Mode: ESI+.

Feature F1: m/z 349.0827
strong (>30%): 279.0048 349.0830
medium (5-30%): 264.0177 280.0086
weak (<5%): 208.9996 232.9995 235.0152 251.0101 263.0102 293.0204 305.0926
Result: Tentative formulas, best first: C17H18O6P+ 0.83; C18H18ClO5+ 0.09. The first would be C17H17O6P as [M+H]+. Under C17H18O6P+: peaks explained: 305.0926 C16H18O4P+, 293.0204 C13H10O6P+, 279.0048 C12H8O6P+, 263.0102 C12H8O5P+, 251.0101 C11H8O5P+, 235.0152 C11H8O4P+, 232.9995 C11H6O4P+, 208.9996 C9H6O4P+. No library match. Retention time: 369 s.

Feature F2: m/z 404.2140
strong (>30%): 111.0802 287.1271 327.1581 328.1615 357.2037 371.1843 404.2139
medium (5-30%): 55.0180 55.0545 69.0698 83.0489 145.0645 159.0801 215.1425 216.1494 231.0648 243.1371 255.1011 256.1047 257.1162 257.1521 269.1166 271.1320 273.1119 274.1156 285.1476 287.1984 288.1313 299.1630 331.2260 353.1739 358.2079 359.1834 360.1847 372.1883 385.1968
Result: Likely formula C23H30O6 ([M+H]+, ion C23H31O6+). What was isolated is the M+1 isotope of that ion. Retention time: 370 s.

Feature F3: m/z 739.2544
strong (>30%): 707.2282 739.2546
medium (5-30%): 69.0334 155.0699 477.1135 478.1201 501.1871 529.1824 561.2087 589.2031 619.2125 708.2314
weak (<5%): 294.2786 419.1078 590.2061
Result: Losses from the precursor: CH4O to 707.2282. Fragments with one fitting formula: 155.0699 C8H11O3+, 69.0334 C4H5O+. Tentative formulas, best first: C33H43N2O17+ 0.39. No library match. Retention time: 371 s.

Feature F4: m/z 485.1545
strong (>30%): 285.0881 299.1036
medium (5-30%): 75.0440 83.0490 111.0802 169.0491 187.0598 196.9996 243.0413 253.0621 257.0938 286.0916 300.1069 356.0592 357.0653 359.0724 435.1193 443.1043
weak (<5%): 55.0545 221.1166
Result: Fragments with one fitting formula: 111.0802 C7H11O+, 83.0490 C5H7O+, 75.0440 C3H7O2+. No confident formula. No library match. Retention time: 374 s.

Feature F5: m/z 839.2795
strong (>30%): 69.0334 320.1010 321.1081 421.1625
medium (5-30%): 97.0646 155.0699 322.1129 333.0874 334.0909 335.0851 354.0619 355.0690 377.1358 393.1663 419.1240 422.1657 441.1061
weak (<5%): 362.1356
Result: Fragments with one fitting formula: 155.0699 C8H11O3+, 97.0646 C6H9O+, 69.0334 C4H5O+. No confident formula. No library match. Retention time: 375 s.

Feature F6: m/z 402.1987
strong (>30%): 301.1407 [C16H22NaO4+]
medium (5-30%): 55.0181 [C3H3O+] 55.0544 [C4H7+] 83.0489 [C5H7O+] 111.0802 [C7H11O+] 227.0699 255.1373 [C17H19O2+] 287.1275 [C17H19O4+] 299.1270 [C18H19O4+] 300.1304 [C14H19N3NaO3+] 302.1456 327.1588 339.1554 355.1895 357.1649 359.1826 383.1843 402.1992 [precursor]
weak (<5%): 95.0853 [C7H11+] 273.1112 [C16H17O4+] 285.1113 [C17H17O4+] 327.1217 371.1844
Result: Best ion formula, uncertain: C19H29N3NaO5+. Retention time: 375 s.

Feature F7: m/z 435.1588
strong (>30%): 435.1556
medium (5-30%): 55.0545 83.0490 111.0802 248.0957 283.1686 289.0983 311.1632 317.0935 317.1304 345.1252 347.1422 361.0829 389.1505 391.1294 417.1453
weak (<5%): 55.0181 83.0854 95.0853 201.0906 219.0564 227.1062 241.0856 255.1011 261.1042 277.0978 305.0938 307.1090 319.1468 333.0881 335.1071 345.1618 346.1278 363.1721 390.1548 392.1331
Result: Likely metal adduct ion. Retention time: 375 s.

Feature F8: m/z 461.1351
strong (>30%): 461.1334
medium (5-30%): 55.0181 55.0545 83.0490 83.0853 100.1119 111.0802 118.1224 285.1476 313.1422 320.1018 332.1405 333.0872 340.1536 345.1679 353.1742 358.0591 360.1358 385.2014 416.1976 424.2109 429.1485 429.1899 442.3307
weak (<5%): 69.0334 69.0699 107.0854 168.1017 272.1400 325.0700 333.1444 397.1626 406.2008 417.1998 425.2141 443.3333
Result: Fragments with one fitting formula: 118.1224 C6H16NO+, 111.0802 C7H11O+, 107.0854 C8H11+, 100.1119 C6H14N+, 83.0853 C6H11+, 83.0490 C5H7O+, 69.0699 C5H9+, 69.0334 C4H5O+, 55.0545 C4H7+, 55.0181 C3H3O+. No confident formula. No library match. Retention time: 376 s.

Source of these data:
Source: Alternaria
Instrument: Q Exactive
This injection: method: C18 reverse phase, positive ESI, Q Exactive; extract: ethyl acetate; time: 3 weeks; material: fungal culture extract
Title: Chemical and Genetic Fungal Diversity
